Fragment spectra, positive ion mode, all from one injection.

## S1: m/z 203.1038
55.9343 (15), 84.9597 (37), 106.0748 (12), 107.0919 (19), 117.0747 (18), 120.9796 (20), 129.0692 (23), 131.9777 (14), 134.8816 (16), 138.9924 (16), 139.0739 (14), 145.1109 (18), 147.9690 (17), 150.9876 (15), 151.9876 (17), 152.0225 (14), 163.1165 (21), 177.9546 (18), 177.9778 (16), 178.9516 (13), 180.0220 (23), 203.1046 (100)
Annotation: The ion is C11H16NaO2+. Another ion of the same compound would help confirm this. Much of the strong signal is not assigned to this ion. It comes off at 485 s.

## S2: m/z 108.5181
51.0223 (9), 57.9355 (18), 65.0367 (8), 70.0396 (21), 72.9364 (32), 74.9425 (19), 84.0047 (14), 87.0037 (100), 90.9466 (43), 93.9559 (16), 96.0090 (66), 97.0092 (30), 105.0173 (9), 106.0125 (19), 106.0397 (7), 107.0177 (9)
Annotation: No confident formula. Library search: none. It comes off at 499 s.

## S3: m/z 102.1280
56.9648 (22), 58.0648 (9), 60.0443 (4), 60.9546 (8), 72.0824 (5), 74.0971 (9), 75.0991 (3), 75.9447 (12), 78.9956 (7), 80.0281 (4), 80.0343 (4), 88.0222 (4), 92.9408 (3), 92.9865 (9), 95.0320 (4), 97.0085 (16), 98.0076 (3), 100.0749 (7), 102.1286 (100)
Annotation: The ion is C6H16N+. A better scan would help confirm this. It comes off at 496 s.

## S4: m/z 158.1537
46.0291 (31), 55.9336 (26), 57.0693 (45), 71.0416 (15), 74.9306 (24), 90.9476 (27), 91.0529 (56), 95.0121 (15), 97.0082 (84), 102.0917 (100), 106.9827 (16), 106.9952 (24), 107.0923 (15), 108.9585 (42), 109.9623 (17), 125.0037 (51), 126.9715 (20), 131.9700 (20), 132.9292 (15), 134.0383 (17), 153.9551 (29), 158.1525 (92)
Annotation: The ion is C9H20NO+. Much of the strong signal is not assigned to this ion. It comes off at 487 s.

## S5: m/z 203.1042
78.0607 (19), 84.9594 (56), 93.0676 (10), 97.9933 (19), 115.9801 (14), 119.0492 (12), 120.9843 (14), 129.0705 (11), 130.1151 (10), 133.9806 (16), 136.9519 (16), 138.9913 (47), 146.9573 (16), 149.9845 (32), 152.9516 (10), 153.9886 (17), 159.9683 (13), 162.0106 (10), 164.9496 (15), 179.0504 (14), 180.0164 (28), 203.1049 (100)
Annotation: Tentative composition C11H16NaO2+. Another ion of the same compound would help confirm this. Much of the strong signal is not assigned to this ion. It comes off at 486 s.

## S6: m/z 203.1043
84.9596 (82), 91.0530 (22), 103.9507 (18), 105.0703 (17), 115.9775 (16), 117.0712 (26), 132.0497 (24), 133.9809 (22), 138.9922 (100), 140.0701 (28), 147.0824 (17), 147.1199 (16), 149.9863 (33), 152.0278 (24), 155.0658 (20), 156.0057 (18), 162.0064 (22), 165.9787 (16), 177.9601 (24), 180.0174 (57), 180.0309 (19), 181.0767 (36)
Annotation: The ion is C11H16NaO2+. Another ion of the same compound would help confirm this. Much of the strong signal is not assigned to this ion. It comes off at 498 s.

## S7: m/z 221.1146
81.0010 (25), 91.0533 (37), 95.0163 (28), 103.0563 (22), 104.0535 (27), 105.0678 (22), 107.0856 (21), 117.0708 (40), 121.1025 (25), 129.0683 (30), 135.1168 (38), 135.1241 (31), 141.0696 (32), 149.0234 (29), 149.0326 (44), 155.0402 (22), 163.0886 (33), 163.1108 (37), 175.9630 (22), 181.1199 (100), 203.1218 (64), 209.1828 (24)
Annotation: By mass alone: 135.1168 C10H15+, 107.0856 C8H11+, 91.0533 C7H7+. Often a marker: 91.0533 (benzyl or tropylium); isomers are possible. No confident formula. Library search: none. It comes off at 484 s.

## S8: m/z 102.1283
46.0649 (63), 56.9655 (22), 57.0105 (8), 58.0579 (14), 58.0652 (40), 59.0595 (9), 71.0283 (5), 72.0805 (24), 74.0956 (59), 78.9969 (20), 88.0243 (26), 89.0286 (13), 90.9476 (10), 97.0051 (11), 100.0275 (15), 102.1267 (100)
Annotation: Tentatively Triethylamine, CCN(CC)CC (C6H15N, [M+H]+). Likely class: Organonitrogen compounds. Confidence 0.65. It comes off at 498 s.
Structure candidates for C6H15N [M+H]+, most likely first: Triethylamine, CCN(CC)CC 65%; something else 35%
Peak formulas, by exact mass: 102.1267 = precursor; 74.0956 = C4H12N+; 72.0805 = C4H10N+; 58.0652 = C3H8N+; 46.0649 = C2H8N+

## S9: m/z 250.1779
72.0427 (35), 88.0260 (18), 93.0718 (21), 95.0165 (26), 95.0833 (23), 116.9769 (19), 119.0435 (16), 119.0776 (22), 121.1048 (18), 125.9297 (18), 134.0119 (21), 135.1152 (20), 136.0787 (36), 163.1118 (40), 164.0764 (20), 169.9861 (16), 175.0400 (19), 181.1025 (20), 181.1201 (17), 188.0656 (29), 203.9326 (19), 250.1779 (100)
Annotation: The ion is C13H25NNaO2+. Another ion of the same compound would help confirm this. Much of the strong signal is not assigned to this ion. It comes off at 490 s.

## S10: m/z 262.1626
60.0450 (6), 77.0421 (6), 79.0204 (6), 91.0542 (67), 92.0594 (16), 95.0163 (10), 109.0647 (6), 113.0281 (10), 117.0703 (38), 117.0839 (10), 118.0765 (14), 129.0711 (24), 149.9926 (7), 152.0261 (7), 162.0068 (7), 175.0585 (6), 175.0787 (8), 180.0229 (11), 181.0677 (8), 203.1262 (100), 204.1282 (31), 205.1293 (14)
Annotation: By mass alone: 117.0703 C9H9+, 91.0542 C7H7+, 60.0450 C2H6NO+. Often a marker: 91.0542 (benzyl or tropylium); isomers are possible. No confident formula. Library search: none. It comes off at 496 s.

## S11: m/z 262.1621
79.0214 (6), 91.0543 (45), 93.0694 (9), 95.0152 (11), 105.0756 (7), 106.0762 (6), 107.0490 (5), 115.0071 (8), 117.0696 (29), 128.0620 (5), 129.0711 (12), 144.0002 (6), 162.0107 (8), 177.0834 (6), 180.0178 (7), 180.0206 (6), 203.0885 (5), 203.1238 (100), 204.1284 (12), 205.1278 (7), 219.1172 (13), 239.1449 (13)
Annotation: By mass alone: 117.0696 C9H9+, 93.0694 C7H9+, 91.0543 C7H7+. Often a marker: 91.0543 (benzyl or tropylium); isomers are possible. No confident formula. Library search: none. It comes off at 492 s.

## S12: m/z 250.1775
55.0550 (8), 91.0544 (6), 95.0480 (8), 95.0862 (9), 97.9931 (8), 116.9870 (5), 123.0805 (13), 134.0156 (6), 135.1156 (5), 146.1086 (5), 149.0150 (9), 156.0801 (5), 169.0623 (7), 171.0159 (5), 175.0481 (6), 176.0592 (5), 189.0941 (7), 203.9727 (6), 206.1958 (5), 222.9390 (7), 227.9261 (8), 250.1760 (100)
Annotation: By mass alone: 95.0862 C7H11+, 55.0550 C4H7+. No confident formula. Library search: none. It comes off at 492 s.

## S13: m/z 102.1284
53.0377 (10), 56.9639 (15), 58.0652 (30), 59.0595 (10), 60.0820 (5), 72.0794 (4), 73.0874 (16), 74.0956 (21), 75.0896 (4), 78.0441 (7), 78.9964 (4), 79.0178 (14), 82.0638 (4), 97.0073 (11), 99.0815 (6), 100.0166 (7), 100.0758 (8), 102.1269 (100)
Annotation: Neutral losses: C3H6 to 60.0820. By mass alone: 74.0956 C4H12N+, 58.0652 C3H8N+. No confident formula. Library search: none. It comes off at 485 s.

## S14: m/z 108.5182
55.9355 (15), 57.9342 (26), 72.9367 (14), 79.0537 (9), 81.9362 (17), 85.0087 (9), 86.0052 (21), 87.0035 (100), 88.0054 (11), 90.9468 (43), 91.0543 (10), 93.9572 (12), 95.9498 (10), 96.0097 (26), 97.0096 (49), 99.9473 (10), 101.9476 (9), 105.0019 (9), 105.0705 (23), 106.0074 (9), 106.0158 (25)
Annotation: No confident formula. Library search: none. It comes off at 496 s.

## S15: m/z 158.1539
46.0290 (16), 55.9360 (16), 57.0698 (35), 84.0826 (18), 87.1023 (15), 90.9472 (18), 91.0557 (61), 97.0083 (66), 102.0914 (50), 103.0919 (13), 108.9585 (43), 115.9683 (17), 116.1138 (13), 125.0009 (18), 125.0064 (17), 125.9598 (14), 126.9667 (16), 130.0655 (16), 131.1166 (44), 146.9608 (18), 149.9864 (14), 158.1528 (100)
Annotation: Tentative composition C9H20NO+. Much of the strong signal is not assigned to this ion. It comes off at 489 s.

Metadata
Organism or sample type: Dictyotales
Mass spectrometer: UHPLC-ESI-MS qTof
Preparation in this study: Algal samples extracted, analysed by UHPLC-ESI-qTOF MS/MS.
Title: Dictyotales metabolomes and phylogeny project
Tags: Dictyotales, Biogeography, Chemotaxonomy, Phylogeny
